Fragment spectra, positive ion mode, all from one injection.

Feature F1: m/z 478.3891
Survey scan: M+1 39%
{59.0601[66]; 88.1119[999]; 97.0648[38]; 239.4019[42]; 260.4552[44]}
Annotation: Ion formula probably C29H52NO4+. (p = 0.76). Retention time: 17.1 min. Collision energy 30.
Peak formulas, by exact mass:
88.1119 C5H14N+

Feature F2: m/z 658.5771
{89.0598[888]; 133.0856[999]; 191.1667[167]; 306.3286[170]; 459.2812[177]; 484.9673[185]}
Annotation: Ion formula probably C42H76NO4+. This ion alone may not settle the call. (p = 0.83) The spectrum may be mixed. Retention time: 17.1 min. Collision energy 30.
Peak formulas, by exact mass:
191.1667 C13H21N+•

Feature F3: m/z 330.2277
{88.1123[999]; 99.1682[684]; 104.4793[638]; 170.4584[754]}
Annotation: Ion formula probably C17H32NO5+. This scan alone may not settle the call. Some main peaks are unassigned, so the spectrum may be mixed. The spectrum may be mixed. Retention time: 17.1 min. Collision energy 30.

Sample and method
Mass spectrometer: Thermo Orbitrap ID-X Tribrid
Run type: pooled QC
Method: positive mode lipidomics, C18
Sample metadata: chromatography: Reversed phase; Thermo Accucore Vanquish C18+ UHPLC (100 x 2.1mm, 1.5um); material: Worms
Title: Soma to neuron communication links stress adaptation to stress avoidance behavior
